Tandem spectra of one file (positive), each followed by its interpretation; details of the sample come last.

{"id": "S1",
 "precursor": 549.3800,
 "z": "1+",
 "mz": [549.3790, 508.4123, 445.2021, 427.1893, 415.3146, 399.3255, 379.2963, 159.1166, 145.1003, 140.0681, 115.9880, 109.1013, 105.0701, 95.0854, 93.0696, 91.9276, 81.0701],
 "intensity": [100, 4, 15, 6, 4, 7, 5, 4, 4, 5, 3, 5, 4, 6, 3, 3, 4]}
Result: Fragments with one fitting formula: 159.1166 C12H15+, 109.1013 C8H13+, 105.0701 C8H9+, 95.0854 C7H11+, 93.0696 C7H9+, 81.0701 C6H9+. Eluted at 3.9 min.

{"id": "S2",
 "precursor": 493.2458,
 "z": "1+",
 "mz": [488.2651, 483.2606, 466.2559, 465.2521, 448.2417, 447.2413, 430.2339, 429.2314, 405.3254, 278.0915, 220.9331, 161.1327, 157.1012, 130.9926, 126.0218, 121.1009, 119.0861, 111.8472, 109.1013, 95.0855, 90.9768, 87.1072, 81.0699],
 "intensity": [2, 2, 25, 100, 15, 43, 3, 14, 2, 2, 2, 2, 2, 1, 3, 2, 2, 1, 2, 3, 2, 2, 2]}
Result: Ranked ion formulas (unconfirmed): C32H33N2O3+ (68% of fragment height). Neutral losses: CO to 465.2521, CH2O2 to 447.2413, CH2O2 + H2O to 429.2314. Eluted at 3.9 min.

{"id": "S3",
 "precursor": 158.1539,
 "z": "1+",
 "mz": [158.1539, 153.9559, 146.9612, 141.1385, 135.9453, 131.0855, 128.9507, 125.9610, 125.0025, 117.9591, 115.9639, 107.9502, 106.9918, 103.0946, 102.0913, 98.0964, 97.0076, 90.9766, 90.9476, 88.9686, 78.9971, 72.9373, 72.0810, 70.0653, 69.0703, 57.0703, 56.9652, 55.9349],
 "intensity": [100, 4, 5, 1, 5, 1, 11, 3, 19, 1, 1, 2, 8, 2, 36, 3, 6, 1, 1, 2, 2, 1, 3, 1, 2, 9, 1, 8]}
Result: C9H20NO+; most likely C9H19NO as [M+H]+. No structure assigned. Eluted at 4.0 min.

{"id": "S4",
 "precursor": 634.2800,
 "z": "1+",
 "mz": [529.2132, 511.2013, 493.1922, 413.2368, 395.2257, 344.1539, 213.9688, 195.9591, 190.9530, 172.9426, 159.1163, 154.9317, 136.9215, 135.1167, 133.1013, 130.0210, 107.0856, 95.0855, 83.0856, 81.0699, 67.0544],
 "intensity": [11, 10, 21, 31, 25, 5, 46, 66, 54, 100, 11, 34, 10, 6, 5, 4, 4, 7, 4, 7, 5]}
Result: Fragments with one fitting formula: 159.1163 C12H15+, 135.1167 C10H15+, 95.0855 C7H11+, 81.0699 C6H9+, 67.0544 C5H7+. Eluted at 4.0 min.

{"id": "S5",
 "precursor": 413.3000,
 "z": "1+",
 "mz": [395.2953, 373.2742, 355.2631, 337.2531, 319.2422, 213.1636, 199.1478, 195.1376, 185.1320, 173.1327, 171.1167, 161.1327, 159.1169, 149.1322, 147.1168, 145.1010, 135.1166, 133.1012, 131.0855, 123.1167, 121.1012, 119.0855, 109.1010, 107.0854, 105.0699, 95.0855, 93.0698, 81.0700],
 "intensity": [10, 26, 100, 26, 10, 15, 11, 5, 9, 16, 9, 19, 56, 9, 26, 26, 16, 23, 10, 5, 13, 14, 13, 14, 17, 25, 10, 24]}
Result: Ranked ion formulas (unconfirmed): C25H42NaO3+ (100% of fragment height). Fragments with one fitting formula: 173.1327 C13H17+, 171.1167 C13H15+, 161.1327 C12H17+, 159.1169 C12H15+, 149.1322 C11H17+, 147.1168 C11H15+, 145.1010 C11H13+, 135.1166 C10H15+, 133.1012 C10H13+, 131.0855 C10H11+, 123.1167 C9H15+, 121.1012 C9H13+, 119.0855 C9H11+, 109.1010 C8H13+, 107.0854 C8H11+, 105.0699 C8H9+, 95.0855 C7H11+, 93.0698 C7H9+, 81.0700 C6H9+. Eluted at 4.0 min.

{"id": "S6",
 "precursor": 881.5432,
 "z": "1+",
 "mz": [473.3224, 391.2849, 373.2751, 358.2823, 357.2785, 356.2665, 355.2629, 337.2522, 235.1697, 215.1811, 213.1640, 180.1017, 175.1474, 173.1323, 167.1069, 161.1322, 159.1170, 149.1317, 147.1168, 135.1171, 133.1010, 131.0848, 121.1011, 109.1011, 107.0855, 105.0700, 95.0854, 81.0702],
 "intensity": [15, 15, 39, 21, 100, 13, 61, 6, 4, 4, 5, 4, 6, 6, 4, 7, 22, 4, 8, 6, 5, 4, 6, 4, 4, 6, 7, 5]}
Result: Fragments with one fitting formula: 173.1323 C13H17+, 161.1322 C12H17+, 159.1170 C12H15+, 147.1168 C11H15+, 135.1171 C10H15+, 133.1010 C10H13+, 121.1011 C9H13+, 105.0700 C8H9+, 95.0854 C7H11+. Eluted at 4.0 min.

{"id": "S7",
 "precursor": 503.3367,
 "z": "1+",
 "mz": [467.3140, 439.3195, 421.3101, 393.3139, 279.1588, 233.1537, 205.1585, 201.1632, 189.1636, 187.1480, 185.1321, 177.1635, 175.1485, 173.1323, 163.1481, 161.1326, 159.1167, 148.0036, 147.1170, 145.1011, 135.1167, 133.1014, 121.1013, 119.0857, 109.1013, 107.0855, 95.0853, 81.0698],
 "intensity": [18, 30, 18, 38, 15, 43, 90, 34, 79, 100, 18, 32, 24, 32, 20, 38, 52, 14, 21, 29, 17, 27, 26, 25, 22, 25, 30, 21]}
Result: C30H47O6+; most likely C30H46O6 as [M+H]+. No structure assigned. A better scan would help confirm this. Eluted at 4.1 min.
Peaks: 467.3140 C30H43O4+ (2 H2O lost) | 439.3195 C29H43O3+ (CH2O2 + H2O lost) | 421.3101 C29H41O2+ (CH6O4 lost) | 393.3139 C28H41O+ (C2H6O5 lost) | 279.1588 C16H23O4+ | 233.1537 C15H21O2+ | 205.1585 C14H21O+ | 201.1632 C15H21+ | 189.1636 C14H21+ | 187.1480 C14H19+ | 185.1321 C14H17+ | 177.1635 C13H21+ | 175.1485 C13H19+ | 173.1323 C13H17+ | 163.1481 C12H19+ | 161.1326 C12H17+ | 159.1167 C12H15+ | 147.1170 C11H15+ | 145.1011 C11H13+ | 135.1167 C10H15+ | 133.1014 C10H13+ | 121.1013 C9H13+ | 119.0857 C9H11+ | 109.1013 C8H13+ | 107.0855 C8H11+ | 95.0853 C7H11+ | 81.0698 C6H9+

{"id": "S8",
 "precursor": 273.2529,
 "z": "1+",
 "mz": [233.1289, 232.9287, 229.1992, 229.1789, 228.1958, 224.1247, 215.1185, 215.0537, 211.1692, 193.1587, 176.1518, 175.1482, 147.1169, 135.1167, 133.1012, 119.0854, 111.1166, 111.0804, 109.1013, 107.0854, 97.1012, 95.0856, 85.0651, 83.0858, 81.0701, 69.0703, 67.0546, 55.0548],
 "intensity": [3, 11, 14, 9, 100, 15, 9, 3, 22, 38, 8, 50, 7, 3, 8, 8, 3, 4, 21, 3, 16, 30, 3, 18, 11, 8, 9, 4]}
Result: Neutral losses: C2H7N to 228.1958. Fragments with one fitting formula: 97.1012 C7H13+, 83.0858 C6H11+, 69.0703 C5H9+, 67.0546 C5H7+. Eluted at 4.1 min.

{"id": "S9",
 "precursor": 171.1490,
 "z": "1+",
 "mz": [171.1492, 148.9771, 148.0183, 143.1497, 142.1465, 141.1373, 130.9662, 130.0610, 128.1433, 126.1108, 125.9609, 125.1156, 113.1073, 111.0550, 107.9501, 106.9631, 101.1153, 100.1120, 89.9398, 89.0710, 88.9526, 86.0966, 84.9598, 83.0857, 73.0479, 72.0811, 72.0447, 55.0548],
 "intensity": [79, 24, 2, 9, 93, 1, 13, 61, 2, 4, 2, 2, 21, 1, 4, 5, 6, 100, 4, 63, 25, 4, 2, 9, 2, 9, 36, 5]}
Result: C9H19N2O+; most likely C9H18N2O as [M+H]+. No structure assigned. Eluted at 4.1 min.
Peaks: 171.1492 C9H19N2O+ (precursor) | 113.1073 C6H13N2+ (C3H6O lost) | 100.1120 C6H14N+ (C3H5NO lost) | 89.0710 C3H9N2O+ (C6H10 lost) | 86.0966 C5H12N+ (C4H7NO lost) | 83.0857 C6H11+ (C3H8N2O lost) | 72.0811 C4H10N+ (C5H9NO lost) | 72.0447 C3H6NO+ (C6H13N lost) | 55.0548 C4H7+ (C5H12N2O lost)
Possible structures for C9H18N2O [M+H]+ (probability): 2-amino-N-cyclohexylpropanamide, CC(N)C(=O)NC1CCCCC1: 0.25 | 1-Cyclohexyl-3-ethylurea, CCNC(=O)NC1CCCCC1: 0.12 | something else: 0.63

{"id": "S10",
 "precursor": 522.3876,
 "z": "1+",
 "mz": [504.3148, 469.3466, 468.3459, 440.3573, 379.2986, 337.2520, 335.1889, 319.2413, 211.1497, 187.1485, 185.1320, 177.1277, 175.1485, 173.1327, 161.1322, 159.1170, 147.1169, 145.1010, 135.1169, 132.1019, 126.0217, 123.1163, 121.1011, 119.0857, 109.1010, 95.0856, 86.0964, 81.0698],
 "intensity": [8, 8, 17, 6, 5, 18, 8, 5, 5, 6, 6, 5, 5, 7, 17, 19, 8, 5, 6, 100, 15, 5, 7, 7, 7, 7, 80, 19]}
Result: Ranked ion formulas (unconfirmed): C27H57NO6P+ (84% of fragment height). Fragments with one fitting formula: 173.1327 C13H17+, 161.1322 C12H17+, 159.1170 C12H15+, 147.1169 C11H15+, 145.1010 C11H13+, 135.1169 C10H15+, 121.1011 C9H13+, 119.0857 C9H11+, 109.1010 C8H13+, 95.0856 C7H11+, 86.0964 C5H12N+, 81.0698 C6H9+. Possible markers: 86.0964 (leucine or isoleucine immonium). Eluted at 4.1 min.

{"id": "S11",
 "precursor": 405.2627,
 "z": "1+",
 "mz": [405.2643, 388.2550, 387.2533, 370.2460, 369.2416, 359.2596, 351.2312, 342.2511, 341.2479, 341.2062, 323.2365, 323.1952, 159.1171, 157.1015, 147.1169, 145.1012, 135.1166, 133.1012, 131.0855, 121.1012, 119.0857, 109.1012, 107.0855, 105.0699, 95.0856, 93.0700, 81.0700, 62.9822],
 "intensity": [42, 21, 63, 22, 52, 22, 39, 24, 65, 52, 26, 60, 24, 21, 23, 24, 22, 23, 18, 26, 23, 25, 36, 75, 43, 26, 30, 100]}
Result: C24H37O5+; most likely C24H36O5 as [M+H]+. No structure assigned. Likely class: Steroids and steroid derivatives. Eluted at 4.2 min.
Peaks: 405.2643 C24H37O5+ (precursor) | 387.2533 C24H35O4+ (H2O lost) | 369.2416 C24H33O3+ (2 H2O lost) | 359.2596 C23H35O3+ (CH2O2 lost) | 351.2312 C24H31O2+ (3 H2O lost) | 341.2479 C23H33O2+ (CH2O2 + H2O lost) | 323.2365 C23H31O+ (CH6O4 lost) | 159.1171 C12H15+ | 157.1015 C12H13+ | 147.1169 C11H15+ | 145.1012 C11H13+ | 135.1166 C10H15+ | 133.1012 C10H13+ | 131.0855 C10H11+ | 121.1012 C9H13+ | 119.0857 C9H11+ | 109.1012 C8H13+ | 107.0855 C8H11+ | 105.0699 C8H9+ | 95.0856 C7H11+ | 93.0700 C7H9+ | 81.0700 C6H9+
Possible structures for C24H36O5 [M+H]+ (probability): 6,7-diketolithocholic acid, CC(CCC(=O)O)C1CCC2C3C(=O)C(=O)C4CC(O)CCC4(C)C3CCC12C: 0.05 | CC(CCC(=O)O)C1CCC2C3CCC4CC(O)C(=O)C(=O)C4(C)C3CCC12C: 0.04 | 2beta,3beta-Dihydroxy-6-oxo-5alpha-chol-7-en-24-oic acid, CC(CCC(=O)O)C1CCC2C3=CC(=O)C4CC(O)C(O)CC4(C)C3CCC21C: 0.04 | something else: 0.87

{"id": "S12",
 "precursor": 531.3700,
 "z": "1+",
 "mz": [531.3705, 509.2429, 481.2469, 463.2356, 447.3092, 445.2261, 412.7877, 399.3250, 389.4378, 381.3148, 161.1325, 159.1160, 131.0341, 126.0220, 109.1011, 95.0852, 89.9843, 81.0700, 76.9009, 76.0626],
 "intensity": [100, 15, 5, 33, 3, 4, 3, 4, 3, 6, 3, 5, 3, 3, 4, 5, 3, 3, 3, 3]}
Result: Ion formula probably C32H51O6+. A better scan would help confirm this. Eluted at 4.2 min.

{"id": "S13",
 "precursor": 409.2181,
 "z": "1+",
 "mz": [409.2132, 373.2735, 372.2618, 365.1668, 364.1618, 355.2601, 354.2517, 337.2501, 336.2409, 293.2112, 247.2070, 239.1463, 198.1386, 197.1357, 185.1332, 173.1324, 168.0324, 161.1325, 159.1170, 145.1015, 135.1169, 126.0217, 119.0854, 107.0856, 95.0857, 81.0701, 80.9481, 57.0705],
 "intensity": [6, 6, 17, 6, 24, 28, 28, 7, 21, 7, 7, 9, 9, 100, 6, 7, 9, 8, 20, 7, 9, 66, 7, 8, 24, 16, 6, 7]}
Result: Neutral losses: C2H7N to 364.1618. Fragments with one fitting formula: 173.1324 C13H17+, 161.1325 C12H17+, 159.1170 C12H15+, 145.1015 C11H13+, 135.1169 C10H15+, 119.0854 C9H11+, 107.0856 C8H11+, 95.0857 C7H11+, 81.0701 C6H9+, 57.0705 C4H9+. Eluted at 4.2 min.

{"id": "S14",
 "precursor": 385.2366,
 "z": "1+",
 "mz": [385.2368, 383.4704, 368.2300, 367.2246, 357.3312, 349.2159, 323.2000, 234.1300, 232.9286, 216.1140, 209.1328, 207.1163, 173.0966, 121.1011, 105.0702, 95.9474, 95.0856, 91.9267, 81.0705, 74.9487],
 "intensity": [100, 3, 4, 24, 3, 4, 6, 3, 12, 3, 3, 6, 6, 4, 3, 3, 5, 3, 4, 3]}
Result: Ion formula probably C24H33O4+. Eluted at 4.2 min.
Peaks: 385.2368 C24H33O4+ (precursor) | 367.2246 C24H31O3+ (H2O lost) | 349.2159 C24H29O2+ (2 H2O lost) | 323.2000 C22H27O2+ (C2H6O2 lost) | 216.1140 C14H16O2+• | 209.1328 C16H17+ (C8H16O4 lost) | 207.1163 C16H15+ (C8H18O4 lost) | 173.0966 C12H13O+ | 121.1011 C9H13+ | 105.0702 C8H9+ | 95.0856 C7H11+ | 81.0705 C6H9+

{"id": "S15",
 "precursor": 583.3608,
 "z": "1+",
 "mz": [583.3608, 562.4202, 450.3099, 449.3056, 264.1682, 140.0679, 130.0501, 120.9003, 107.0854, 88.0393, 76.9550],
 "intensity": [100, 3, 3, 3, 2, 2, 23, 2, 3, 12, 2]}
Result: Ion formula probably C33H52NaO7+. Another ion of the same compound would help confirm this. Eluted at 4.2 min.

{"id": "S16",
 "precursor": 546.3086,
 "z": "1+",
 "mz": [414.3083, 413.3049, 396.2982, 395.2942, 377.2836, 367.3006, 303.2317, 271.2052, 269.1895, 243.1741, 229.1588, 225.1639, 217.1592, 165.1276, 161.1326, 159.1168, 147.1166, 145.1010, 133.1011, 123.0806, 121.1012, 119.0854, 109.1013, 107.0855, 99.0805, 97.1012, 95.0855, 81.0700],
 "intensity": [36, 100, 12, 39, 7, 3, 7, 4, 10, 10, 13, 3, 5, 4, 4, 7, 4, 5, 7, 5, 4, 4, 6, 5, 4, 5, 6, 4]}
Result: Ion formula probably C27H48NO8S+. Eluted at 4.2 min.

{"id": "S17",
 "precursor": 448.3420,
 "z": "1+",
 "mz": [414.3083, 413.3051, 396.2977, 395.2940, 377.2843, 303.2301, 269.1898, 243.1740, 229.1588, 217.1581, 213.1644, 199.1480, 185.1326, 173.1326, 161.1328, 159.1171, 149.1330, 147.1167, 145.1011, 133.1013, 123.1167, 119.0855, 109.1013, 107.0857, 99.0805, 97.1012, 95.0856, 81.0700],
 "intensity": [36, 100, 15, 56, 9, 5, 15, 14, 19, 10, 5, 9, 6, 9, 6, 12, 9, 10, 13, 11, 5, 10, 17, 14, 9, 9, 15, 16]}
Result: Tentatively CC(CCCC(C)C1CCC2C3C(O)CC4=CC(=O)CCC4(C)C3CCC12C)C(=O)O or a related isomer (C27H42O4, [M+NH4]+). Likely class: Steroids and steroid derivatives. Eluted at 4.2 min.
Peaks: 413.3051 C27H41O3+ (H2O + NH3 lost) | 395.2940 C27H39O2+ (2 H2O + NH3 lost) | 377.2843 C27H37O+ (H9NO3 lost) | 303.2301 C20H31O2+ (C7H15NO2 lost) | 243.1740 C17H23O+ | 229.1588 C16H21O+ | 217.1581 C15H21O+ | 213.1644 C16H21+ | 199.1480 C15H19+ | 185.1326 C14H17+ | 173.1326 C13H17+ | 161.1328 C12H17+ | 159.1171 C12H15+ | 149.1330 C11H17+ | 147.1167 C11H15+ | 145.1011 C11H13+ | 133.1013 C10H13+ | 123.1167 C9H15+ | 119.0855 C9H11+ | 109.1013 C8H13+ | 107.0857 C8H11+ | 99.0805 C6H11O+ | 97.1012 C7H13+ | 95.0856 C7H11+ | 81.0700 C6H9+
Possible structures for C27H42O4 [M+NH4]+ (probability): CC(CCCC(C)C1CCC2C3C(O)CC4=CC(=O)CCC4(C)C3CCC12C)C(=O)O: 0.28 | something else: 0.72

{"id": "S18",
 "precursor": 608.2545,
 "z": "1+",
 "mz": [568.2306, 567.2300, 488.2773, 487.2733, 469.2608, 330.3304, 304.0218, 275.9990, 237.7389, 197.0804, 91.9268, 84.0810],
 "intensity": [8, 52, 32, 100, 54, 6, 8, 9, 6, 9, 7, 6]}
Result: Ranked ion formulas (unconfirmed): C27H46NO10S2+ (85% of fragment height). Fragments with one fitting formula: 84.0810 C5H10N+. Eluted at 4.2 min.

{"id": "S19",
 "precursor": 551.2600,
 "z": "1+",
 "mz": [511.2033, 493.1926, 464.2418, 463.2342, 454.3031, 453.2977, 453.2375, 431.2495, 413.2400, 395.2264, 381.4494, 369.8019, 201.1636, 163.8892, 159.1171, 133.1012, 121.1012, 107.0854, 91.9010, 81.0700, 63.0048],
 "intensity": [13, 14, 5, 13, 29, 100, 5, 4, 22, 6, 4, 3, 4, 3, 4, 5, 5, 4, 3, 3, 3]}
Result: Ion formula probably C27H44NaO8S+. A better scan would help confirm this. Eluted at 4.2 min.
Peaks: 453.2977 C27H42NaO4+ (H2O4S lost) | 395.2264 C22H35O4S+ (C5H9NaO4 lost) | 201.1636 C15H21+ | 133.1012 C10H13+ | 121.1012 C9H13+ | 107.0854 C8H11+

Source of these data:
Species: Mus musculus
MS platform: Q Exactive
Preparation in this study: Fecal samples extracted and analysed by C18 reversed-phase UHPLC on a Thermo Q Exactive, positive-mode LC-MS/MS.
This injection: method: C18 RP UHPLC, Q Exactive, positive mode; latitude and longitude as deposited: 42.06 N, 87.67 W; treatment: sleep disruption; material: feces; strain: C57BL/6N; time: before sleep disruption; medium: high-fat diet
Study: ONR MouseStudy
Tags: Sleep Disruption
